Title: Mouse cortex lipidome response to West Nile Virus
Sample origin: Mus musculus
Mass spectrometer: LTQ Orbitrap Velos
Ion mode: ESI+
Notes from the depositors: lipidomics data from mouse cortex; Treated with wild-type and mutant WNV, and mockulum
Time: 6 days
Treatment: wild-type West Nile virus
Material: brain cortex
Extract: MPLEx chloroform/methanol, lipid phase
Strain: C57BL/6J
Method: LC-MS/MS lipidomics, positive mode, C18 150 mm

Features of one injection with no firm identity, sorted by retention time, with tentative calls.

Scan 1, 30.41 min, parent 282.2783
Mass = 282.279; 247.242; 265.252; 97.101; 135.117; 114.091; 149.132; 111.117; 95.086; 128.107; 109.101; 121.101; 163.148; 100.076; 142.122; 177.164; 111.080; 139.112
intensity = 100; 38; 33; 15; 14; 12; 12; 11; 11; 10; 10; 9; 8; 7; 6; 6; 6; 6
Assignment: Tentatively the lipid FA 18:1 amide (C18H35NO, [M+H]+).
Assigned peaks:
95.086 = C7H11+
97.101 = C7H13+
100.076 = C5H10NO+
109.101 = C8H13+
111.080 = C7H11O+
111.117 = C8H15+
114.091 = C6H12NO+
121.101 = C9H13+
128.107 = C7H14NO+
135.117 = C10H15+
139.112 = C9H15O+
142.122 = C8H16NO+
149.132 = C11H17+
247.242 = C18H31+ loss of H2O + NH3
265.252 = C18H33O+ loss of NH3
282.279 = C18H36NO+ (precursor)

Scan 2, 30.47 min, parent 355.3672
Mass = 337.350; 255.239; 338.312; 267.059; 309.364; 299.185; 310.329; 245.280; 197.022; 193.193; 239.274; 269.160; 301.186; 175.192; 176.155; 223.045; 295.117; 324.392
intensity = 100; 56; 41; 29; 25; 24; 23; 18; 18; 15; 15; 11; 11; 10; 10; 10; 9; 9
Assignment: Reads as siloxane background ion. A better scan would help confirm this.

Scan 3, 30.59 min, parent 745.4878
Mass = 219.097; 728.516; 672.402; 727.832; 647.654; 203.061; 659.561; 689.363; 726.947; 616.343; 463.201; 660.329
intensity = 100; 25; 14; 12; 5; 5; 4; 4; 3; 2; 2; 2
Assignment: Tentative composition C44H65N4O6+. Another ion of the same compound would help confirm this.
Assigned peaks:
219.097 = C8H15N2O5+
672.402 = C40H54N3O6+ loss of C4H11N

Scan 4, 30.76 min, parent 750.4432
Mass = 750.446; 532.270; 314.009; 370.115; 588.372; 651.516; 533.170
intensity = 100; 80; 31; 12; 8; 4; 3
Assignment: Likely formula C44H61N3O6 ([M+Na]+, ion C44H61N3NaO6+). A better scan would help confirm this.
Assigned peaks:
370.115 = C20H17N3NaO3+
532.270 = C32H38NO6+
750.446 = C44H61N3NaO6+ (precursor)
Chance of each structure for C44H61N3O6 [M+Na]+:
0.17 CC(C)(C)c1cc(Cn2c(=O)n(Cc3cc(C(C)(C)C)c(O)c(C(C)(C)C)c3)c(=O)n(Cc3cc(C(C)(C)C)c(O)c(C(C)(C)C)c3)c2=O)ccc1O
0.83 other

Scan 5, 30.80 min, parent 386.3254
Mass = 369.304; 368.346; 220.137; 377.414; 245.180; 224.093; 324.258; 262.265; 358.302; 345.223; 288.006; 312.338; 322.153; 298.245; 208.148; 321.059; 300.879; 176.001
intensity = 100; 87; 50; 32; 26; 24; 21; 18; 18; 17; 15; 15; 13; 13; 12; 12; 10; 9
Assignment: Tentative composition C22H44NO4+.

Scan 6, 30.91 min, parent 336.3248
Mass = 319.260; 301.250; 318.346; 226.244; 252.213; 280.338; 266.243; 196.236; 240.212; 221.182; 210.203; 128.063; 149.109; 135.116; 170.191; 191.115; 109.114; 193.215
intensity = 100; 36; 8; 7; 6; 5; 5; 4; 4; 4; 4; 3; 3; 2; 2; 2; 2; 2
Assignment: Composition C22H42NO+; not identified further. A better scan would help confirm this. Some main peaks are unassigned, so the spectrum may be mixed.

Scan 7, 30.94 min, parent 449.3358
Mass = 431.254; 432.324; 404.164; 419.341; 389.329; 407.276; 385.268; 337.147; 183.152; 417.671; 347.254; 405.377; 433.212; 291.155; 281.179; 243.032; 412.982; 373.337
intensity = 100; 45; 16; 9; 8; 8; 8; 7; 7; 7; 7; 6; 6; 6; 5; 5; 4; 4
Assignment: Tentative composition C26H45N2O4+. A better scan would help confirm this. Some main peaks are unassigned, so the spectrum may be mixed.

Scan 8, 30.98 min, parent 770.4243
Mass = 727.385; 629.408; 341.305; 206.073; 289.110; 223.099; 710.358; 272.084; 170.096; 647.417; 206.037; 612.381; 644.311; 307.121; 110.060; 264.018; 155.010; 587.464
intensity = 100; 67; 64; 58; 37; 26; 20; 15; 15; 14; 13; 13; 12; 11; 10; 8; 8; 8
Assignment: Neutral losses: C2H8NO4P to 629.408. By mass alone: 170.096 C12H12N+, 110.060 C6H8NO+. Formula: undetermined. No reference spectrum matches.
